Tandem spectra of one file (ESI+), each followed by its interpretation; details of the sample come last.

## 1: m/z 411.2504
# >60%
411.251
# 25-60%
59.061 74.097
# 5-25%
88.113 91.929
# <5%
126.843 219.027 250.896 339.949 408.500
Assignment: Ion formula C21H40KO5+; adduct and structure open. This ion alone may not settle the call. Some main peaks are unassigned, so the spectrum may be mixed. tR 179 s.

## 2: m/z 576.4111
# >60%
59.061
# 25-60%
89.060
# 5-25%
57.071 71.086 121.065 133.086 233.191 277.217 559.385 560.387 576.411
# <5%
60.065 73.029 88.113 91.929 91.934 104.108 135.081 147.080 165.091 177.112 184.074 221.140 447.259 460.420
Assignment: Ion formula C30H58NO9+; adduct and structure open. tR 175 s.
Annotated peaks: m/z 57.071 C4H9+ | m/z 71.086 C5H11+ | m/z 89.060 C4H9O2+ | m/z 121.065 C8H9O+ | m/z 133.086 C6H13O3+ | m/z 233.191 C16H25O+ | m/z 277.217 C18H29O2+ | m/z 559.385 C30H55O9+ (NH3 lost) | m/z 576.411 C30H58NO9+ (precursor)

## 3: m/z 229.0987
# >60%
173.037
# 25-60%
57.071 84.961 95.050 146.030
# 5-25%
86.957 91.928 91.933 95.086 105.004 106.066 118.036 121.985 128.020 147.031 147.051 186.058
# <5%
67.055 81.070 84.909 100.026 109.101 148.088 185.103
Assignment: Tentative composition C11H18O3P+. The call may need more than this one scan. tR 176 s.

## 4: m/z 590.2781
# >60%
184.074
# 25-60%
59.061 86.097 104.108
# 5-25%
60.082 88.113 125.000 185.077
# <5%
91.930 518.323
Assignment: By mass alone: 104.108 C5H14NO+, 88.113 C5H14N+, 86.097 C5H12N+, 60.082 C3H10N+, 59.061 C2H7N2+. Possible markers: 104.108 (choline). tR 178 s.

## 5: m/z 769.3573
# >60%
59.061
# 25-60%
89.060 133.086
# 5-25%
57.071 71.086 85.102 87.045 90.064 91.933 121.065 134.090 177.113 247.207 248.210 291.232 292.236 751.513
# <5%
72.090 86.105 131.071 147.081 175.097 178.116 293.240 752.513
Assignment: Tentative composition C39H50N6NaO9+. The call may need more than this one scan. tR 182 s.
Annotated peaks: m/z 57.071 C4H9+ | m/z 59.061 C2H7N2+ | m/z 71.086 C5H11+ | m/z 85.102 C6H13+ | m/z 87.045 C4H7O2+ | m/z 121.065 C8H9O+ | m/z 147.081 C10H11O+ | m/z 247.207 C17H27O+

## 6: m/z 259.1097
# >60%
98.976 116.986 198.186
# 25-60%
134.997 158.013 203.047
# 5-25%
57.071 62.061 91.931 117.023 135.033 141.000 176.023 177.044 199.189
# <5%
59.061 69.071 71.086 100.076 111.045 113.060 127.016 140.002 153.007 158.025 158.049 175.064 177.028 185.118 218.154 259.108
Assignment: Tentative composition C12H20O4P+. Some main peaks are unassigned, so the spectrum may be mixed. tR 178 s.

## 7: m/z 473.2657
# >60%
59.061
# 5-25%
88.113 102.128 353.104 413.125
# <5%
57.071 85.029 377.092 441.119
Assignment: Ion formula C22H43NaO7P+; adduct and structure open. This ion alone may not settle the call. Some main peaks are unassigned, so the spectrum may be mixed. tR 178 s.

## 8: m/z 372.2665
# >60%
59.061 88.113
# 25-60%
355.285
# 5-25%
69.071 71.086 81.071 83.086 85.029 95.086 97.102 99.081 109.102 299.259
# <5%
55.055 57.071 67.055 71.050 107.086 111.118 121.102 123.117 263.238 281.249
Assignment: By mass alone: 109.102 C8H13+, 97.102 C7H13+, 95.086 C7H11+, 88.113 C5H14N+, 85.029 C4H5O2+, 83.086 C6H11+, 81.071 C6H9+, 71.086 C5H11+, 69.071 C5H9+, 59.061 C2H7N2+. tR 177 s.

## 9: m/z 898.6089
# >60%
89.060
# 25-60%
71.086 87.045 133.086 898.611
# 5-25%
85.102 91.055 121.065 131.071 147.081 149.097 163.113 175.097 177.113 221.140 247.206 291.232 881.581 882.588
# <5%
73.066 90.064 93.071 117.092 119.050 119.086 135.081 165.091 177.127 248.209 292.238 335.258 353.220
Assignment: Tentatively CCCCCCCCCc1ccc(OCCOCCOCCOCCOCCOCCOCCOCCOCCOCCOCCOCCOCCOCCOCCO)cc1 or a related isomer (C45H84O16, [M+NH4]+). tR 180 s.
Annotated peaks: m/z 71.086 C5H11+ | m/z 85.102 C6H13+ | m/z 87.045 C4H7O2+ | m/z 89.060 C4H9O2+ | m/z 91.055 C7H7+ | m/z 121.065 C8H9O+ | m/z 131.071 C6H11O3+ | m/z 133.086 C6H13O3+ | m/z 135.081 C9H11O+ | m/z 147.081 C10H11O+ | m/z 149.097 C10H13O+ | m/z 163.113 C11H15O+ | m/z 175.097 C8H15O4+ | m/z 177.113 C8H17O4+ | m/z 221.140 C10H21O5+ | m/z 247.206 C17H27O+ | m/z 291.232 C19H31O2+ | m/z 881.581 C45H85O16+ (NH3 lost) | m/z 898.611 C45H88NO16+ (precursor)
Ranked candidates for C45H84O16 [M+NH4]+: 0.39 CCCCCCCCCc1ccc(OCCOCCOCCOCCOCCOCCOCCOCCOCCOCCOCCOCCOCCOCCOCCO)cc1 | 0.04 CCC(C)CCC(CC)c1ccc(OCCOCCOCCOCCOCCOCCOCCOCCOCCOCCOCCOCCOCCOCCOCCO)cc1 | 0.57 none of these

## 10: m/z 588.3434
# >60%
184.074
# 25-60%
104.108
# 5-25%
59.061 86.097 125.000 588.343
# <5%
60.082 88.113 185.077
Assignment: By mass alone: 104.108 C5H14NO+, 86.097 C5H12N+, 59.061 C2H7N2+. Possible markers: 104.108 (choline). tR 180 s.

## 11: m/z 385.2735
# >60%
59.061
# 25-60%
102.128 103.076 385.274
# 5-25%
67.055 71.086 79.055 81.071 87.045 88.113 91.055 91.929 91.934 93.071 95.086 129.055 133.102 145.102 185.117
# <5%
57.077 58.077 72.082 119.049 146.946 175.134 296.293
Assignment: Tentative composition C25H37O3+. The call may need more than this one scan. tR 179 s.

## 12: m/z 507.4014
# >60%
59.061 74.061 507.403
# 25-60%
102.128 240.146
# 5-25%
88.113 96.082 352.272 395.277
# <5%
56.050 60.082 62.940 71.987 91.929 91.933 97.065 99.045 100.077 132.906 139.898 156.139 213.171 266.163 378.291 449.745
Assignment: Candidate ion formulas, none certain: C26H55N2O7+, score 0.09. By mass alone: 102.128 C6H16N+, 96.082 C6H10N+, 88.113 C5H14N+, 74.061 C3H8NO+, 59.061 C2H7N2+. tR 182 s.

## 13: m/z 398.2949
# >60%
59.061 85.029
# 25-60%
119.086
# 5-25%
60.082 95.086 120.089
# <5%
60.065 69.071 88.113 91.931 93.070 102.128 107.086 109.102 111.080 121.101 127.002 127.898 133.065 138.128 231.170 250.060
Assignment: Tentative composition C22H40NO5+. tR 182 s.
Annotated peaks: m/z 60.082 C3H10N+ | m/z 85.029 C4H5O2+ | m/z 88.113 C5H14N+ | m/z 95.086 C7H11+ | m/z 109.102 C8H13+ | m/z 119.086 C9H11+

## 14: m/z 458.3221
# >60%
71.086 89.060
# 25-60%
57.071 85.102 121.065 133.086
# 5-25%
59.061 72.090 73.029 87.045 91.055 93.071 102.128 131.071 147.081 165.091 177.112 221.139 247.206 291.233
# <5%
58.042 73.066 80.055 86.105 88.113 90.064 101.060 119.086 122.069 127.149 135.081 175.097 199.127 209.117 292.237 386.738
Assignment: Candidate ion formulas, none certain: C23H44N3O6+, score 0.11. By mass alone: 102.128 C6H16N+, 93.071 C7H9+, 91.055 C7H7+, 89.060 C4H9O2+, 87.045 C4H7O2+, 85.102 C6H13+, 73.029 C3H5O2+, 71.086 C5H11+, 59.061 C2H7N2+, 57.071 C4H9+. Possible markers: 89.060 (polyethylene glycol unit). tR 176 s.

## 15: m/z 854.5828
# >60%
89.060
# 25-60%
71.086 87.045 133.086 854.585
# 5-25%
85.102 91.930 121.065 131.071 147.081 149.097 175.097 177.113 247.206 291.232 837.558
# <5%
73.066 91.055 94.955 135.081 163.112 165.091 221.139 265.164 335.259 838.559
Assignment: Tentatively CCCCCCCCCc1ccc(OCCOCCOCCOCCOCCOCCOCCOCCOCCOCCOCCOCCOCCOCCO)cc1 or a related isomer (C43H80O15, [M+NH4]+). tR 180 s.
Annotated peaks: m/z 71.086 C5H11+ | m/z 73.066 C4H9O+ | m/z 85.102 C6H13+ | m/z 87.045 C4H7O2+ | m/z 89.060 C4H9O2+ | m/z 91.055 C7H7+ | m/z 121.065 C8H9O+ | m/z 131.071 C6H11O3+ | m/z 133.086 C6H13O3+ | m/z 135.081 C9H11O+ | m/z 147.081 C10H11O+ | m/z 149.097 C10H13O+ | m/z 165.091 C10H13O2+ | m/z 175.097 C8H15O4+ | m/z 177.113 C8H17O4+ | m/z 247.206 C17H27O+ | m/z 291.232 C19H31O2+ | m/z 335.259 C21H35O3+ | m/z 837.558 C43H81O15+ (NH3 lost) | m/z 854.585 C43H84NO15+ (precursor)
Ranked candidates for C43H80O15 [M+NH4]+: 0.33 CCCCCCCCCc1ccc(OCCOCCOCCOCCOCCOCCOCCOCCOCCOCCOCCOCCOCCOCCO)cc1 | 0.06 CCC(C)CCC(CC)c1ccc(OCCOCCOCCOCCOCCOCCOCCOCCOCCOCCOCCOCCOCCOCCO)cc1 | 0.04 CCCCCCC(C)(C)c1ccc(OCCOCCOCCOCCOCCOCCOCCOCCOCCOCCOCCOCCOCCOCCO)cc1 | 0.57 none of these

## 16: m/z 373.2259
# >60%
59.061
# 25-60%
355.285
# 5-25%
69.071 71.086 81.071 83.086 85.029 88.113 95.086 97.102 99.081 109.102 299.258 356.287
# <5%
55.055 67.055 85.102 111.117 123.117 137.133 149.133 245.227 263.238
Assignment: By mass alone: 109.102 C8H13+, 97.102 C7H13+, 95.086 C7H11+, 88.113 C5H14N+, 85.029 C4H5O2+, 83.086 C6H11+, 81.071 C6H9+, 71.086 C5H11+, 69.071 C5H9+, 59.061 C2H7N2+. tR 177 s.

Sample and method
Organism: Homo sapiens
MS platform: Q-Exactive
Preparation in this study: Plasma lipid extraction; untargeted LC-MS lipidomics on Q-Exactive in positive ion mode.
Clinical group: early-stage lung cancer
Method: positive mode LC-MS, Q-Exactive
Material: plasma
Project: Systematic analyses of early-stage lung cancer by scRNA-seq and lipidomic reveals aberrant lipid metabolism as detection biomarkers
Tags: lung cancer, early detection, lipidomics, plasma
